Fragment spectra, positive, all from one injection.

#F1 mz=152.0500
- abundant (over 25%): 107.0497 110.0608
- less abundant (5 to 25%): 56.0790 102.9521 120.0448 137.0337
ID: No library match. No confident formula. Observed at 10.8 min.

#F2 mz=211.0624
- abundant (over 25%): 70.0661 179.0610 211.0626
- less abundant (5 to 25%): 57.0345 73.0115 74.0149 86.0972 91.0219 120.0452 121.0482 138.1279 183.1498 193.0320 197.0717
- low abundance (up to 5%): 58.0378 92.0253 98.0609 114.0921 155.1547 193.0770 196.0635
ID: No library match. No confident formula. By mass alone: 98.0609 C5H8NO+. Observed at 10.8 min.

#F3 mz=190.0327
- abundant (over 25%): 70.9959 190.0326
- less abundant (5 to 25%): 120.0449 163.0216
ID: [M+H-H2O]+ of C10H9NO2S; a weak lead is Aeruginol, OCc1csc(-c2ccccc2O)n1 or something close to it. Confidence 0.51. Observed at 10.9 min.
Peak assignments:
  70.9959 C3H3S+ (C7H5NO lost)
  120.0449 C7H6NO+ (C3H2S lost)
  163.0216 C9H7OS+ (HCN lost)
  190.0326 C10H8NOS+ (precursor)
Possible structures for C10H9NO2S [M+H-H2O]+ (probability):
  46% Aeruginol, OCc1csc(-c2ccccc2O)n1
  54% other

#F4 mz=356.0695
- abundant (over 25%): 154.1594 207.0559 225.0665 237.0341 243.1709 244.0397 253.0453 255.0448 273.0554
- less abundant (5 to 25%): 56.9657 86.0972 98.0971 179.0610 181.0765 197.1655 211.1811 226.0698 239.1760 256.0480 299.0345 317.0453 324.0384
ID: Ion formula probably C17H14N3O4S+. Observed at 10.9 min.

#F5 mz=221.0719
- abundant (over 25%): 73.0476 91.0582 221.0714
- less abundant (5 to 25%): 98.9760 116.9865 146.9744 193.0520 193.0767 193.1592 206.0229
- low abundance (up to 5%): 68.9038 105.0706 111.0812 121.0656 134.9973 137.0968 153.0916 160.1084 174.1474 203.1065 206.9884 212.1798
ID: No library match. No confident formula. Neutral losses: CO to 193.0767. By mass alone: 121.0656 C8H9O+, 105.0706 C8H9+. Observed at 10.9 min.

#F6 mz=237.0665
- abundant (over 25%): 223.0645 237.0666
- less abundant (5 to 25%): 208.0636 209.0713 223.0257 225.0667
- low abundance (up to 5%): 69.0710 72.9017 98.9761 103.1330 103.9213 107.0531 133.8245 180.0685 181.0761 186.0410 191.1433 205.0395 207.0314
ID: Ion formula probably C14H9N2O2+. Observed at 10.9 min.

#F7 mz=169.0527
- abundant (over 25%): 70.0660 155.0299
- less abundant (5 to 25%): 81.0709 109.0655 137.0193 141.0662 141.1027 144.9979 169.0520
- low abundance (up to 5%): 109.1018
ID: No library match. No confident formula. Observed at 10.9 min.

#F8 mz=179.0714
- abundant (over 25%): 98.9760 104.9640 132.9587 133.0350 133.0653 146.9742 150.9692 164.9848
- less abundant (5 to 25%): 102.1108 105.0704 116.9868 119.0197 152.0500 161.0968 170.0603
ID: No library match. No confident formula. Neutral losses: CH2O2 to 133.0653, C2H2O3 to 105.0704. By mass alone: 105.0704 C8H9+. Observed at 10.9 min.

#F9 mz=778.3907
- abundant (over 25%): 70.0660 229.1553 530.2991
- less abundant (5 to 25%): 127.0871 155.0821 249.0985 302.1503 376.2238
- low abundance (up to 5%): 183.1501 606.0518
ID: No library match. No confident formula. By mass alone: 155.0821 C7H11N2O2+, 127.0871 C6H11N2O+. Observed at 10.9 min.

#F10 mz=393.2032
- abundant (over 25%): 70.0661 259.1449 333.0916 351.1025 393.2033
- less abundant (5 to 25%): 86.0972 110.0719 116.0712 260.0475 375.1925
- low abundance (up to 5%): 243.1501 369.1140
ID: Ion formula probably C20H29N2O6+. Confidence 0.51. Observed at 11.0 min.
Peak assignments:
  70.0661 C4H8N+
  86.0972 C5H12N+
  116.0712 C5H10NO2+
  243.1501 C15H19N2O+ (C5H10O5 lost)
  259.1449 C15H19N2O2+ (C5H10O4 lost)
  375.1925 C20H27N2O5+ (H2O lost)
  393.2033 C20H29N2O6+ (precursor)
Possible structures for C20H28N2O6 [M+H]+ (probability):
  44% Hunanamycin A, Cc1cc2c3c(c1C)C(C)(C)CCn3c(=O)c(=O)n2CC(O)C(O)C(O)CO
  56% other

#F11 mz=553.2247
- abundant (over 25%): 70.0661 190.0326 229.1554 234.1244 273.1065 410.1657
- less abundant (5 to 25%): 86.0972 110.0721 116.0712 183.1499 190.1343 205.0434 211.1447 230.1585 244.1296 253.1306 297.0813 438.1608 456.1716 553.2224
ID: Ion formula probably C27H33N6O5S+. Confidence 0.57. Observed at 11.0 min.
Peak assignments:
  70.0661 C4H8N+
  86.0972 C5H12N+
  110.0721 C5H8N3+
  116.0712 C5H10NO2+
  183.1499 C10H19N2O+
  190.0326 C10H8NOS+
  190.1343 C11H16N3+
  205.0434 C10H9N2OS+
  211.1447 C11H19N2O2+
  229.1554 C11H21N2O3+
  234.1244 C12H16N3O2+
  244.1296 C10H18N3O4+
  253.1306 C11H17N4O3+
  273.1065 C15H17N2OS+
  410.1657 C21H24N5O2S+ (C6H9NO3 lost)
  438.1608 C22H24N5O3S+ (C5H9NO2 lost)
  456.1716 C22H26N5O4S+ (C5H7NO lost)
  553.2224 C27H33N6O5S+ (precursor)

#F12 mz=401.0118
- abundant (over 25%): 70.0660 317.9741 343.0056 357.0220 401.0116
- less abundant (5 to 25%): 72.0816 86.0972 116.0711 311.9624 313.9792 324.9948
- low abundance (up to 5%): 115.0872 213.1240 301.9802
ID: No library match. No confident formula. Neutral losses: CO2 to 357.0220. By mass alone: 116.0711 C5H10NO2+, 86.0972 C5H12N+. Observed at 11.0 min.

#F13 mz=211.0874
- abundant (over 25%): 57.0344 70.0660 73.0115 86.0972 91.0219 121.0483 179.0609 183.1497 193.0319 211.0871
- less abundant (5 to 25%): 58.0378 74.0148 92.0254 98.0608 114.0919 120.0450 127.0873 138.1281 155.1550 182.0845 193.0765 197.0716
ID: Ion formula probably C13H11N2O+. Observed at 11.0 min.

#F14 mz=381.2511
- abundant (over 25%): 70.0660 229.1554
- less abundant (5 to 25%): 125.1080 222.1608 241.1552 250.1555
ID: Ion formula probably C19H33N4O4+. Confidence 0.51. Observed at 11.1 min.
Peak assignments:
  70.0660 C4H8N+
  125.1080 C7H13N2+
  222.1608 C12H20N3O+ (C7H13NO3 lost)
  229.1554 C11H21N2O3+ (C8H12N2O lost)
  241.1552 C12H21N2O3+ (C7H12N2O lost)
  250.1555 C13H20N3O2+ (C6H13NO2 lost)

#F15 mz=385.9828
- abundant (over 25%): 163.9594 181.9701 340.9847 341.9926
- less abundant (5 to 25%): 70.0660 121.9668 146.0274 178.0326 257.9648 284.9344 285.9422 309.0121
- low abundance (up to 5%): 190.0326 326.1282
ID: Reads as inorganic or metal-containing ion. Confidence 0.80. Observed at 11.1 min.

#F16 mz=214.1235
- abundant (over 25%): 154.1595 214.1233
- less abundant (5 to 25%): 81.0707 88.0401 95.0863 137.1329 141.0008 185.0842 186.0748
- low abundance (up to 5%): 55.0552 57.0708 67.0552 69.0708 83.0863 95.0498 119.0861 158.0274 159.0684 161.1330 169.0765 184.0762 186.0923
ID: Ion C14H16NO+, likely [M+H]+ of C14H15NO; structure open. Observed at 11.2 min.

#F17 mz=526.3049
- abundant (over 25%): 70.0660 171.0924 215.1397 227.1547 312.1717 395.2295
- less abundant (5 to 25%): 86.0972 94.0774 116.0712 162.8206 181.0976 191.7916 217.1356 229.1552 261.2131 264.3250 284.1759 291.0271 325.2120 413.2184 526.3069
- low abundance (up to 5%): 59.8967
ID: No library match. No confident formula. By mass alone: 171.0924 C11H11N2+, 116.0712 C5H10NO2+, 86.0972 C5H12N+. Observed at 11.2 min.

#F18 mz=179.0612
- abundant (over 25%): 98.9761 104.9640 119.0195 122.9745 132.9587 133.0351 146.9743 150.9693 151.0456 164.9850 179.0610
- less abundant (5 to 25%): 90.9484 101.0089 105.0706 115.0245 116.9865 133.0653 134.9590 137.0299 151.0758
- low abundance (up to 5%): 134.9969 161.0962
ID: Ion formula probably C12H7N2+. May be an in-source fragment. Much of the strong signal is not assigned to this ion. Observed at 11.3 min.

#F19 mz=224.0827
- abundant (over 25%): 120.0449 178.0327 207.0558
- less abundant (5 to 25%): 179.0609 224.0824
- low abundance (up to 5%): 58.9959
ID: Likely phenazine-1-carboxamide, NC(=O)c1cccc2nc3ccccc3nc12 or a close isomer (C13H9N3O, [M+H]+). Class: Diazanaphthalenes. Confidence 0.71. Observed at 11.3 min.
Peak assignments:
  120.0449 C7H6NO+ (C6H4N2 lost)
  179.0609 C12H7N2+ (CH3NO lost)
  207.0558 C13H7N2O+ (NH3 lost)
  224.0824 C13H10N3O+ (precursor)
Possible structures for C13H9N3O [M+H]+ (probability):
  30% phenazine-1-carboxamide, NC(=O)c1cccc2nc3ccccc3nc12
  70% other

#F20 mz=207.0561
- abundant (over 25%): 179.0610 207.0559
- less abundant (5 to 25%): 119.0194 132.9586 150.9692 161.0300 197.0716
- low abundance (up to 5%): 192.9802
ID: Likely phenazine-1-carboxylic acid, O=C(O)c1cccc2nc3ccccc3nc12 (C13H8N2O2, [M+H-H2O]+). This scan alone may not settle the call. Confidence 0.82. Observed at 11.3 min.
Peak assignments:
  179.0610 C12H7N2+ (CO lost)
  207.0559 C13H7N2O+ (precursor)
Possible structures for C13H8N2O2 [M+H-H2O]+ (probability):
  82% phenazine-1-carboxylic acid, O=C(O)c1cccc2nc3ccccc3nc12
  18% other

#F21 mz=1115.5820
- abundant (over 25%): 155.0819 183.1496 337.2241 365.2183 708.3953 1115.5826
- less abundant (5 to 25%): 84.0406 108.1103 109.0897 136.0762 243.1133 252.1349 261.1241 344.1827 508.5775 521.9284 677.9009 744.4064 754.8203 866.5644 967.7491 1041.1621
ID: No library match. No confident formula. By mass alone: 155.0819 C7H11N2O2+, 136.0762 C8H10NO+. Observed at 11.3 min.

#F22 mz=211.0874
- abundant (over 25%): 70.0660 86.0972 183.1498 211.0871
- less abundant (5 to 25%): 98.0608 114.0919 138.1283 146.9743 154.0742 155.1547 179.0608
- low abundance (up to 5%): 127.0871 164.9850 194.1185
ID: Ion formula probably C13H11N2O+. The call may need more than this one scan. Observed at 11.4 min.

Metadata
Source: Pseudomonas putida
MS platform: Q Exactive
Study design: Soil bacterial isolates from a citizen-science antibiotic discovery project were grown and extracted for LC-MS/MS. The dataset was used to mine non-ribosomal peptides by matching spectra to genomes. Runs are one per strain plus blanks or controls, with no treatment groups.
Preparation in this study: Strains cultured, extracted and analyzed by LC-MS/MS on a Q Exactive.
Strain: NA-1
Data set: Tiny Earth JGI strains Batch 1
Keywords: Tiny Earth, JGI, Antibiotic Discovery
Repository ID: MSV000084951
